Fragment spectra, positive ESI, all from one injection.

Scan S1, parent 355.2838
95.0859 52 C7H11+
109.1013 66 C8H13+
121.1004 44 C9H13+
123.1167 34 C9H15+
133.1005 60 C10H13+
135.1161 45 C10H15+
137.1324 34 C10H17+
147.1161 32 C11H15+
149.1311 33 C11H17+
161.1327 48 C12H17+
163.1476 48 C12H19+
245.2259 92 C18H29+
263.2361 100 C18H31O+ (C3H8O3 lost)
337.2726 36 C21H37O3+ (H2O lost)
-> Ion C21H39O4+, likely [M+H]+ of C21H38O4; structure open. Estimated probability 0.92. tR 10.2 min.

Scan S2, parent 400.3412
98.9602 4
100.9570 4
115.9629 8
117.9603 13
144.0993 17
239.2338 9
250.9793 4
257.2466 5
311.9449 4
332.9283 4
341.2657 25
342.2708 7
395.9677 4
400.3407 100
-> Ion formula C23H46NO4+; adduct and structure open. tR 9.2 min.

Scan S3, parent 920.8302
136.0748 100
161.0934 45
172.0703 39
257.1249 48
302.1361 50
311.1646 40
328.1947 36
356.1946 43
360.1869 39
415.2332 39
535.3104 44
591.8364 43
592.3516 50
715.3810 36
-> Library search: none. Formula: undetermined. Small ions: 172.0703 C6H10N3O3+, 136.0748 C8H10NO+. Often a marker: 136.0748 (tyrosine immonium); isomers are possible. tR 9.5 min.

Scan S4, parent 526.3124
98.9844 6 H4O4P+
104.1071 13 C5H14NO+
106.0488 5 C3H8NO3+
109.1018 4
125.0001 6 C2H6O4P+
155.0103 16 C3H8O5P+
173.0199 10 C3H10O6P+
184.0731 72 C5H15NO4P+
185.0753 7
341.3040 100 C21H41O3+
342.3075 29
343.3092 5
354.2993 14 C21H40NO3+
524.3690 12
-> Tentatively the lipid LPS 18:0 (C24H48NO9P, [M+H]+). Estimated probability 0.58. tR 9.6 min.

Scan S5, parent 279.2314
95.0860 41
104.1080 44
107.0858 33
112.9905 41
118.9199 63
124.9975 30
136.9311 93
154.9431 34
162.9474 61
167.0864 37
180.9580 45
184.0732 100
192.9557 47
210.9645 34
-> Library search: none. Formula: undetermined. tR 8.9 min.

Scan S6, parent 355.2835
95.0858 87 C7H11+
107.0849 44 C8H11+
109.1009 85 C8H13+
119.0855 43 C9H11+
121.1012 49 C9H13+
133.1006 67 C10H13+
135.1156 53 C10H15+
147.1159 52 C11H15+
161.1322 80 C12H17+
163.1475 47 C12H19+
175.1469 43 C13H19+
245.2245 85 C18H29+
263.2358 100 C18H31O+ (C3H8O3 lost)
337.2711 49 C21H37O3+ (H2O lost)
-> Ion C21H39O4+, likely [M+H]+ of C21H38O4; structure open. Estimated probability 0.92. tR 10.1 min.

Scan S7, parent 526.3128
98.9831 10 H4O4P+
104.1066 22 C5H14NO+
106.0493 5 C3H8NO3+
124.9999 7 C2H6O4P+
155.0103 18 C3H8O5P+
173.0194 11 C3H10O6P+
184.0733 100 C5H15NO4P+
185.0741 6
267.2680 6 C18H35O+
341.3038 97 C21H41O3+
342.3062 26
354.2997 13 C21H40NO3+
506.3598 6
524.3711 14
-> Tentatively the lipid LPS 18:0 (C24H48NO9P, [M+H]+). Estimated probability 0.58. tR 9.5 min.

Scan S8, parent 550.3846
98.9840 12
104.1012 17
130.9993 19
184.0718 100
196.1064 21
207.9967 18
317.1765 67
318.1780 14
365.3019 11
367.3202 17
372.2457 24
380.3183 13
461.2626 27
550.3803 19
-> Ion C28H57NO7P+, likely [M+H]+ of C28H56NO7P; structure open. tR 9.7 min.

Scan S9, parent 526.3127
106.0458 6
124.9984 6 C2H6O4P+
155.0090 7 C3H8O5P+
156.0163 5
175.1069 5
184.0724 77 C5H15NO4P+
185.0745 8
267.2678 6 C18H35O+
285.2748 10
339.2829 10
341.3038 100 C21H41O3+
342.3084 28
354.2999 11 C21H40NO3+
524.3586 5
-> Likely the lipid LPS 18:0 (C24H48NO9P, [M+H]+). A better scan would help confirm this. Estimated probability 0.78. tR 9.2 min.

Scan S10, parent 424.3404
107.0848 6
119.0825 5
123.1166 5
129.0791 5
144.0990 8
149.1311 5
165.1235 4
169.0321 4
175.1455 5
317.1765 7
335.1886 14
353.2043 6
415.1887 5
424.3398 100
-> Tentative composition C25H46NO4+. A better scan would help confirm this. tR 8.9 min.

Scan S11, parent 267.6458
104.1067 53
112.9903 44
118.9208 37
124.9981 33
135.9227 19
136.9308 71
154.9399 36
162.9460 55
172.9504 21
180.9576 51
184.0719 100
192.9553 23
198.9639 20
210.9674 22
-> Likely inorganic or metal-containing ion. A better scan would help confirm this. Estimated probability 0.78. tR 8.7 min.

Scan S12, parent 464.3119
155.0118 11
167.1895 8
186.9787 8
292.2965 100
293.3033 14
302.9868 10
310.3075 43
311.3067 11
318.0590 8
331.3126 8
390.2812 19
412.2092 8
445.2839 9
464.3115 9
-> Ion formula C23H47NO6P+; adduct and structure open. tR 9.1 min.

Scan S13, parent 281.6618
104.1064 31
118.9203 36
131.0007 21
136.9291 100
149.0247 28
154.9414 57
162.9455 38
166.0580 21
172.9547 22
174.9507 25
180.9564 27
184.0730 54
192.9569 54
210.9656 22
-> Likely inorganic or metal-containing ion. Estimated probability 0.80. tR 9.4 min.

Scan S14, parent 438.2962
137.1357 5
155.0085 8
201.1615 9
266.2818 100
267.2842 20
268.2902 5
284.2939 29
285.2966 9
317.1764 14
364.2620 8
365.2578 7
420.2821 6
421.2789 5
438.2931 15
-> Ion formula C21H45NO6P+; adduct and structure open. A better scan would help confirm this. tR 8.8 min.

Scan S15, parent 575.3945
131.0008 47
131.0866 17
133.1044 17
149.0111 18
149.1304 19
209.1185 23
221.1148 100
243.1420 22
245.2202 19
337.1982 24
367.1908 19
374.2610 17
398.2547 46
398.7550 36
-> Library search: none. Formula: undetermined. tR 10.1 min.

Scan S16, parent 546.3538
104.1075 16 C5H14NO+
124.9989 11 C2H6O4P+
146.9812 4
184.0725 100 C5H15NO4P+
185.0742 5
192.9576 5
339.2850 9
363.2828 4
473.1943 4
485.2570 6
486.2649 5
528.3453 6
544.3397 6
546.3506 18 C28H53NO7P+ precursor
-> Ion C28H53NO7P+, likely [M+H]+ of C28H52NO7P; structure open. Likely class: Glycerophospholipids. A better scan would help confirm this. Estimated probability 0.80. tR 8.8 min.

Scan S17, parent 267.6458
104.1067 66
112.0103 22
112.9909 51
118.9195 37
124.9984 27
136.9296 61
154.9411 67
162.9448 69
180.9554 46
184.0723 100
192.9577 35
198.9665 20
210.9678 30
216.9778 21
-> Likely inorganic or metal-containing ion. A better scan would help confirm this. Estimated probability 0.78. tR 8.7 min.

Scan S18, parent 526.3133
98.9837 6 H4O4P+
125.0001 3
155.0096 18 C3H8O5P+
173.0213 10
184.0725 38 C5H15NO4P+
185.0749 4
267.2682 3
341.3035 100 C21H41O3+
342.3069 23
343.3115 4
354.2991 11 C21H40NO3+
355.3025 3
421.2678 3
422.2702 2
-> Tentatively the lipid LPS 18:0 (C24H48NO9P, [M+H]+). Estimated probability 0.57. tR 9.3 min.

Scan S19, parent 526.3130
98.9841 7 H4O4P+
104.1068 14 C5H14NO+
124.9995 5 C2H6O4P+
155.0102 12 C3H8O5P+
173.0204 9 C3H10O6P+
184.0733 100 C5H15NO4P+
185.0757 6
267.2661 3
341.3043 71 C21H41O3+
342.3074 18
343.3094 4
354.2990 9 C21H40NO3+
506.3580 4
524.3686 13
-> Tentatively the lipid LPS 18:0 (C24H48NO9P, [M+H]+). Estimated probability 0.58. tR 9.4 min.

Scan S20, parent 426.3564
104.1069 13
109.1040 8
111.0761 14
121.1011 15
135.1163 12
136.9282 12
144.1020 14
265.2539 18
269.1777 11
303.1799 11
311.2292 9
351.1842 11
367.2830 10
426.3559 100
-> Tentative composition C25H48NO4+. tR 9.4 min.

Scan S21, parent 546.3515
104.1072 25 C5H14NO+
146.9811 16 C2H5NaO4P+
184.0722 9
341.3044 17 C21H41O3+
342.3073 5
443.2525 5 C21H41NaO6P+
459.2182 5
461.2603 8 C21H43NaO7P+ (C5H11N lost)
477.2281 7
487.2783 100 C23H45NaO7P+ (C3H9N lost)
488.2799 25
489.2845 5
524.3688 4
546.3495 16 C26H54NNaO7P+ precursor
-> Tentatively the lipid LPC 18:0 (C26H54NO7P, [M+Na]+). Estimated probability 0.53. tR 9.4 min.

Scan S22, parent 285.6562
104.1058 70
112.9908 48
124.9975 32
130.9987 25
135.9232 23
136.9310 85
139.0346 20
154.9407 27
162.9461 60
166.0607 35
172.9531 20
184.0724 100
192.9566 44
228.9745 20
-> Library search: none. Formula: undetermined. tR 8.7 min.

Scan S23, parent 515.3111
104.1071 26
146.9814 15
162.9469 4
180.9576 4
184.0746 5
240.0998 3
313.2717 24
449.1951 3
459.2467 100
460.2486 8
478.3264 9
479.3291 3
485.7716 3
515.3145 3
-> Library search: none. Formula: undetermined. Precursor loses C4H8 to 459.2467. Small ions: 104.1071 C5H14NO+. Often a marker: 104.1071 (choline); isomers are possible. tR 8.7 min.

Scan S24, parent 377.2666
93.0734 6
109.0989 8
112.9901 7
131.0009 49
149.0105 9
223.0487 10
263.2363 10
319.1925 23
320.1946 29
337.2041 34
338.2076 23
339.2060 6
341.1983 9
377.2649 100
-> Tentative composition C23H37O4+. A better scan would help confirm this. Much of the strong signal is not assigned to this ion. tR 10.1 min.

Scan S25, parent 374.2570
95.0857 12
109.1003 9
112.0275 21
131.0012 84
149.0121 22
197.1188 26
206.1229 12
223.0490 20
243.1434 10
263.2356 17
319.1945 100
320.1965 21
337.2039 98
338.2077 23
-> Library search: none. Formula: undetermined. Small ions: 109.1003 C8H13+, 95.0857 C7H11+. tR 10.1 min.

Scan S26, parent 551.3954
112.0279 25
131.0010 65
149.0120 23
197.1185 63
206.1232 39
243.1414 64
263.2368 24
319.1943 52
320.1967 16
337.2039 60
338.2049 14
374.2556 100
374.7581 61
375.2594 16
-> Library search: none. Formula: undetermined. tR 10.1 min.

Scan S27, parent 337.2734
93.0700 12 C7H9+
95.0861 41 C7H11+
105.0682 17
109.1009 24 C8H13+
119.0855 14 C9H11+
121.1013 28 C9H13+
133.1003 16 C10H13+
135.1148 15
147.1170 39 C11H15+
149.1315 11 C11H17+
161.1312 13 C12H17+
175.1494 13
263.2324 13
337.2727 100 C21H37O3+ precursor
-> Tentatively the lipid MG 18:2 (C21H38O4, [M+H-H2O]+). A better scan would help confirm this. Estimated probability 0.52. tR 10.1 min.

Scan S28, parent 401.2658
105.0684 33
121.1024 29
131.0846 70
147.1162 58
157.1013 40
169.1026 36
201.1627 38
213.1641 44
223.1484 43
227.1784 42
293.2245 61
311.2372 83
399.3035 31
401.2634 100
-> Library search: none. Formula: undetermined. Small ions: 147.1162 C11H15+, 131.0846 C10H11+. tR 10.2 min.

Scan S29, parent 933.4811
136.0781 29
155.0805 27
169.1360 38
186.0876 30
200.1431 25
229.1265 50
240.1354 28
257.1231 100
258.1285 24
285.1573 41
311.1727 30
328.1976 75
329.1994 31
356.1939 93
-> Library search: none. Formula: undetermined. Small ions: 155.0805 C7H11N2O2+. tR 9.5 min.

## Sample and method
Organism: Mus musculus
Mass spectrometer: maXis
Study design: Control mouse dataset with aqueous (A) and organic (B) extraction fractions of numbered samples, plus chow, stool, control and QC samples. Runs are triplicate injections of each sample.
Preparation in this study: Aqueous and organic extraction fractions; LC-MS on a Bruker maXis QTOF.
Extract: aqueous
Project: Mouse dataset
Accession: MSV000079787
